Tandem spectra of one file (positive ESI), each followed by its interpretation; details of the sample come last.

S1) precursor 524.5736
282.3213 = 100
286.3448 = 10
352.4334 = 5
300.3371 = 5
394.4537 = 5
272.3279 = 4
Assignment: Best ion formula, uncertain: C35H74NO+. Some main peaks are unassigned, so the spectrum may be mixed. It comes off at 72.8 min.

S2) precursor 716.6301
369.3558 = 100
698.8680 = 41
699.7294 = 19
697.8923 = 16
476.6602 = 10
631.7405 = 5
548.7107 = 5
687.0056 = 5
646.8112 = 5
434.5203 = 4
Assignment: Best ion formula, uncertain: C49H82NO2+. It comes off at 73.0 min.

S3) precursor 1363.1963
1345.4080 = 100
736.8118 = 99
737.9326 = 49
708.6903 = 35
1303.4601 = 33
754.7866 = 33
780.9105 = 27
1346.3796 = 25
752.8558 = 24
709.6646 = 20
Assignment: Best ion formula, uncertain: C94H156NO4+. Another ion of the same compound would help confirm this. Some main peaks are unassigned, so the spectrum may be mixed. It comes off at 72.9 min.

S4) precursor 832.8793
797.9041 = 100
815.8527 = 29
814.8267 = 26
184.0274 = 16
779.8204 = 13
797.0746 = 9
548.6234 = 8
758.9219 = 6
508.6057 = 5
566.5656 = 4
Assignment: Best ion formula, uncertain: C56H114NO2+. This scan alone may not settle the call. Some main peaks are unassigned, so the spectrum may be mixed. It comes off at 73.0 min.

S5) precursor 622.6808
622.6839 = 100 = C42H88NO+ (precursor)
604.6738 = 15 = C42H86N+ loss of H2O
352.3928 = 12 = C24H50N+
310.3459 = 12 = C21H44N+
296.3303 = 11 = C20H42N+
366.4083 = 10 = C25H52N+
576.6424 = 6 = C40H82N+ loss of C2H6O
338.3770 = 6 = C23H48N+
605.6774 = 6
324.3616 = 4 = C22H46N+
Assignment: C42H88NO+; most likely C42H87NO as [M+H]+. No structure assigned. (p = 0.83). It comes off at 73.0 min.

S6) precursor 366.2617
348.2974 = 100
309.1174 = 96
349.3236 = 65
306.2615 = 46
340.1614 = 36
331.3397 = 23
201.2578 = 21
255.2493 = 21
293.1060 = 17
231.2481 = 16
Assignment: Best ion formula, uncertain: C21H36NO4+. This scan alone may not settle the call. It comes off at 73.2 min.

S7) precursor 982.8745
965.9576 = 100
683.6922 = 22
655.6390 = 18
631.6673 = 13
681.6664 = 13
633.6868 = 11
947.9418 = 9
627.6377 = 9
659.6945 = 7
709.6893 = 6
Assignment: Best ion formula, uncertain: C63H116NO6+. Some main peaks are unassigned, so the spectrum may be mixed. It comes off at 73.1 min.

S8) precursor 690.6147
369.3157 = 100 = C26H41O+
673.6485 = 22
672.8579 = 15
661.8466 = 4
Assignment: Probably CE 20:4, C47H76O2, as [M+NH4]+. This scan alone may not settle the call. (p = 0.71). It comes off at 72.8 min.

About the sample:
Species: Homo sapiens
MS platform: LTQ Orbitrap Velos
Time: 12 h
Method: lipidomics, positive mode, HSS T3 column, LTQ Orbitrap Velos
Extract: MPLEx chloroform phase (lipids)
Material: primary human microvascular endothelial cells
Treatment: icMERS-CoV infection
Data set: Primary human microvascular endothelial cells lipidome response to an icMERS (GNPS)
